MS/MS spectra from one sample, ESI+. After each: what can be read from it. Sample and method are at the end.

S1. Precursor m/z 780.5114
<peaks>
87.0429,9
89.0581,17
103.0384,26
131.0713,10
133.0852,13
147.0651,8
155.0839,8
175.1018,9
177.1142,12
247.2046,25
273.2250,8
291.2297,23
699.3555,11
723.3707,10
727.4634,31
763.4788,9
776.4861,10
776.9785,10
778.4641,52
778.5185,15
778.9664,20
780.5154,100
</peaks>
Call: Low-mass fragments fit 103.0384 C4H7O3+, 87.0429 C4H7O2+. It comes off at 6.4 min.

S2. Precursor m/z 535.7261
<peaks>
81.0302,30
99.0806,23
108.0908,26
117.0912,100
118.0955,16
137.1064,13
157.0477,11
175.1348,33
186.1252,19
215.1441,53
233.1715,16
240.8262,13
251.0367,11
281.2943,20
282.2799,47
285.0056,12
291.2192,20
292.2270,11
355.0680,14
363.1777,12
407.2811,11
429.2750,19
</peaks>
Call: Low-mass fragments fit 137.1064 C8H13N2+, 117.0912 C6H13O2+, 99.0806 C6H11O+. It comes off at 8.6 min.

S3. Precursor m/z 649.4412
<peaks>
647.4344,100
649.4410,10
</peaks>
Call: Tentative composition C34H67KNaO7+. Another ion of the same compound would help confirm this. Some main peaks are unassigned, so the spectrum may be mixed. It comes off at 6.9 min.

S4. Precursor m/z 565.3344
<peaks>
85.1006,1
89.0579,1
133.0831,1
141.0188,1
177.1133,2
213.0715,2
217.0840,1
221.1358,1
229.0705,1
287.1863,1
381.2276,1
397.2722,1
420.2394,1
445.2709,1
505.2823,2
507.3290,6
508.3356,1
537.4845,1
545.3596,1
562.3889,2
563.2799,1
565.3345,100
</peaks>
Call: Low-mass fragments fit 141.0188 C6H5O4+, 85.1006 C6H13+. It comes off at 6.4 min.

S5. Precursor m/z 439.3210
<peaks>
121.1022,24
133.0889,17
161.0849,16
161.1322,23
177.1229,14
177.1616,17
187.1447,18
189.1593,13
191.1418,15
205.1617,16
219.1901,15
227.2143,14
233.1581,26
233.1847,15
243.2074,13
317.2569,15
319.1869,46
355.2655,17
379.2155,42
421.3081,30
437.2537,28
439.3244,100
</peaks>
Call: Tentative composition C29H43O3+. It comes off at 5.7 min.

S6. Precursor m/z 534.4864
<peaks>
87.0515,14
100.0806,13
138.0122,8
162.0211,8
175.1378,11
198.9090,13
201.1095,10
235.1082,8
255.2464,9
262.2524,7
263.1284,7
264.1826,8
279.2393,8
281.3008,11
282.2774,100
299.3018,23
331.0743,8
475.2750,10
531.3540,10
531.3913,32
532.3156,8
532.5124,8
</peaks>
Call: Ion formula C32H65NNaO3+; adduct and structure open. Another ion of the same compound would help confirm this. It comes off at 9.5 min.

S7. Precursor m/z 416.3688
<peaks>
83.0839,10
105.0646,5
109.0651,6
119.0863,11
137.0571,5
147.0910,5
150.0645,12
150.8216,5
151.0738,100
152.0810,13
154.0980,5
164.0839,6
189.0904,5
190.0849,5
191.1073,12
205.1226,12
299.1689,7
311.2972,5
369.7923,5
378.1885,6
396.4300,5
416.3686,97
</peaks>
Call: Low-mass fragments fit 152.0810 C7H10N3O+, 119.0863 C9H11+, 109.0651 C7H9O+. It comes off at 9.4 min.

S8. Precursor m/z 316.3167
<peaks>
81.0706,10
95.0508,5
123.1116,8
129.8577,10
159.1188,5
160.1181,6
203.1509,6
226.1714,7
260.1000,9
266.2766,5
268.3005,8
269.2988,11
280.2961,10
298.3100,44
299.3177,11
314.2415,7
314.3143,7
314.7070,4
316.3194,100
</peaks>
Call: Precursor loses 2 H2O to 280.2961. Low-mass fragments fit 81.0706 C6H9+. It comes off at 7.2 min.

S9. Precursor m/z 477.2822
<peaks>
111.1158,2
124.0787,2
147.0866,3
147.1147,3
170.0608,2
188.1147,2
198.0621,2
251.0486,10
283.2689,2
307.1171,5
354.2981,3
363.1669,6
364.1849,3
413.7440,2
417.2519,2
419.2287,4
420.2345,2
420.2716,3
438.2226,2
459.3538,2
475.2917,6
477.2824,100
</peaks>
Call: Low-mass fragments fit 111.1158 C8H15+. It comes off at 6.4 min.

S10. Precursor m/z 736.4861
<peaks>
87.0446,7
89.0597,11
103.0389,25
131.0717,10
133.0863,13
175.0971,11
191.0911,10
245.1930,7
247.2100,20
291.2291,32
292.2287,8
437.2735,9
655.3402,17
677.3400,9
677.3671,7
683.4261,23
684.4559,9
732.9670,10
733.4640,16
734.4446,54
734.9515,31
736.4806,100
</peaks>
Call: Tentative composition C37H70NO13+. This scan alone may not settle the call. It comes off at 6.4 min.

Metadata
Organism: Homo sapiens
Instrument: maXis impact HD
This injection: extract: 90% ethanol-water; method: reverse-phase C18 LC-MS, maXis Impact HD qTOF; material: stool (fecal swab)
Title: American Gut Phase 1 - Metabolomics
